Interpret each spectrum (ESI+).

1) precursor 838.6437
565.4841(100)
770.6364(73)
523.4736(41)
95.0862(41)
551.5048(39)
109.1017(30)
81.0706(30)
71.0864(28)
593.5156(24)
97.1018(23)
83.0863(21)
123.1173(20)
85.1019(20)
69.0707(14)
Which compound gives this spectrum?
Small ions: 109.1017 C8H13+, 95.0862 C7H11+, 81.0706 C6H9+. The spectrum may be mixed. Elutes at 17.4 min. CE 27.5.

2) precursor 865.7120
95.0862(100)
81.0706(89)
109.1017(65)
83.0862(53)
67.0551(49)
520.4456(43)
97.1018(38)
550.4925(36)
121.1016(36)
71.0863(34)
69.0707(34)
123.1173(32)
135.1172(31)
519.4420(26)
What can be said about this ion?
Tentative composition C55H94NO6+. The spectrum may be mixed. Elutes at 16.7 min. CE 27.5.

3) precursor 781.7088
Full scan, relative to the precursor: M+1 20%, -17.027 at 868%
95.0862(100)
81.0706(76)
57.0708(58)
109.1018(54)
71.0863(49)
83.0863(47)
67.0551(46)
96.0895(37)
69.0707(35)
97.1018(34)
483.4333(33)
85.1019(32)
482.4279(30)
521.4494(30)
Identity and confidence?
Small ions: 95.0862 C7H11+, 81.0706 C6H9+, 57.0708 C4H9+. Elutes at 18.0 min. CE 27.5.

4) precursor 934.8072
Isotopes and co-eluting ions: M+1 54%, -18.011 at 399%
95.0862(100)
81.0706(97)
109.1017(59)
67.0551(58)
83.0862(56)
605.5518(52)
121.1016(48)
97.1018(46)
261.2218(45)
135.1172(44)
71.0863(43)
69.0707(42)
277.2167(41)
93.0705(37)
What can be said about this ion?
Tentative composition C57H108NO8+. This ion alone may not settle the call. (p = 0.57). Elutes at 17.4 min. CE 27.5.

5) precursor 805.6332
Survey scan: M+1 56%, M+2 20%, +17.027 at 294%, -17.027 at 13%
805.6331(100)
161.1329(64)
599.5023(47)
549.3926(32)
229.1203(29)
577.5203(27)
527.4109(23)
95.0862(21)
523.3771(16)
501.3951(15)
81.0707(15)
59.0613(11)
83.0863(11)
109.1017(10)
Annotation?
Tentative composition C50H86NaO6+. Elutes at 17.5 min. CE 27.5.

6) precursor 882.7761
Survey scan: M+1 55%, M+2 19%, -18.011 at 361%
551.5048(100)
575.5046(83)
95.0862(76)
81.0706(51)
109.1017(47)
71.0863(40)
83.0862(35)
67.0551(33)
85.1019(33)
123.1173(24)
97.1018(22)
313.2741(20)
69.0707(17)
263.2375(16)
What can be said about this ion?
Fragment formulas: 551.5048 C35H67O4+, 95.0862 C7H11+. C53H104NO8+; most likely C53H100O8 as [M+NH4]+. No structure assigned. (p = 0.97). Elutes at 17.2 min. CE 27.5.

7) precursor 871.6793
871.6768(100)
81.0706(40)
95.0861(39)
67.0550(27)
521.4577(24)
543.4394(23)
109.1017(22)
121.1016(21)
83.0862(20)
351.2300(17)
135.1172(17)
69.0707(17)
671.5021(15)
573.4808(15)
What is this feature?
Small ions: 95.0861 C7H11+, 81.0706 C6H9+, 67.0550 C5H7+. The spectrum may be mixed. Elutes at 17.7 min. CE 27.5.

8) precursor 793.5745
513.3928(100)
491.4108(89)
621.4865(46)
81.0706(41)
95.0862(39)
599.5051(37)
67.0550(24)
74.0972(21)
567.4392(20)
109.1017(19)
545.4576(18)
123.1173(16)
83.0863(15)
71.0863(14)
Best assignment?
Tentative composition C48H82KO6+. The spectrum may be mixed. Elutes at 16.3 min. CE 27.5.

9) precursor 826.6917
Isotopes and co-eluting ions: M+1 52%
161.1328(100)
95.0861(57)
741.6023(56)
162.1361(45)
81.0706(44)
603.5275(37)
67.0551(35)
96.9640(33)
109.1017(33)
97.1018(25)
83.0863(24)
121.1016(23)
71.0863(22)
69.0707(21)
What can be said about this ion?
Small ions: 161.1328 C12H17+, 95.0861 C7H11+, 81.0706 C6H9+. Elutes at 16.5 min. CE 27.5.

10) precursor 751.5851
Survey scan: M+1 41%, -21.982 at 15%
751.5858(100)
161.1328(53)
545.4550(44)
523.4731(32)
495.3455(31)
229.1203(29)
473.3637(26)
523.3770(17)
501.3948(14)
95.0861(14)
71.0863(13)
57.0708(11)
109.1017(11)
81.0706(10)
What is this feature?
C46H80NaO6+; most likely C46H80O6 as [M+Na]+. No structure assigned. This ion alone may not settle the call. (p = 0.88). Elutes at 16.4 min. CE 27.5.

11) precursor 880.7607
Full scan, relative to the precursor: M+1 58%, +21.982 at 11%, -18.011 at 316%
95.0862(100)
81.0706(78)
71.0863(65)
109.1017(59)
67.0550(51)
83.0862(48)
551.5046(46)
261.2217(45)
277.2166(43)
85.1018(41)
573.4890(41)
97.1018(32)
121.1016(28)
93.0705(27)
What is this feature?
Tentative composition C53H102NO8+. Elutes at 16.4 min. CE 27.5.

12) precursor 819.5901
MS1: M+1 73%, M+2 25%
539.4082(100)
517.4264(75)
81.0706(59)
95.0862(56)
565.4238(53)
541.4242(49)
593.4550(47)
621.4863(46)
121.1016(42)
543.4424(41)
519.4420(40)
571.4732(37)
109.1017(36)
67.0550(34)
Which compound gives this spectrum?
Small ions: 109.1017 C8H13+, 95.0862 C7H11+, 81.0706 C6H9+. Elutes at 16.4 min. CE 27.5.

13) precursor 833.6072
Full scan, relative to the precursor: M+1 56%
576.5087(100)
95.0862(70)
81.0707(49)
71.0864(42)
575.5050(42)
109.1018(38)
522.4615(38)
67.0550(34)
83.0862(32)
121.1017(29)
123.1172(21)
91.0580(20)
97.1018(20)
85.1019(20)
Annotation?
Composition C51H86KO6+; not identified further. Class: Glycerolipids. This ion alone may not settle the call. (p = 0.97). Elutes at 16.8 min. CE 27.5.

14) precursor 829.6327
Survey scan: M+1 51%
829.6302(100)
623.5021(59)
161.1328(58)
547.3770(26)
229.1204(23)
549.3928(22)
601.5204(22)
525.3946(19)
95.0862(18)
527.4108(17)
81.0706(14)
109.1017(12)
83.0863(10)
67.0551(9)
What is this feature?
Small ions: 161.1328 C12H17+, 95.0862 C7H11+, 81.0706 C6H9+. Elutes at 16.3 min. CE 27.5.

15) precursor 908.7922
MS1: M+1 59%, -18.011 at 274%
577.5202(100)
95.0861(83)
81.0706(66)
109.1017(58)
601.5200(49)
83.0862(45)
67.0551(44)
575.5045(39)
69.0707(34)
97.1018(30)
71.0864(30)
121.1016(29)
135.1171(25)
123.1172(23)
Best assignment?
Main product ions: 577.5202 C37H69O4+, 109.1017 C8H13+, 95.0861 C7H11+, 81.0706 C6H9+. Tentative composition C55H106NO8+. Elutes at 17.2 min. CE 27.5.

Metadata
Sample origin: Homo sapiens
Instrument: Thermo Q Exactive Orbitrap
Study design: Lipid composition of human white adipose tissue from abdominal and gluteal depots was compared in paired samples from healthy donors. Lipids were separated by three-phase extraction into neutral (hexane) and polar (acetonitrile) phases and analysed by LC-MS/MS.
Material: adipose tissue
Clinical group: healthy
Extract: hexane phase (neutral lipids)
Sample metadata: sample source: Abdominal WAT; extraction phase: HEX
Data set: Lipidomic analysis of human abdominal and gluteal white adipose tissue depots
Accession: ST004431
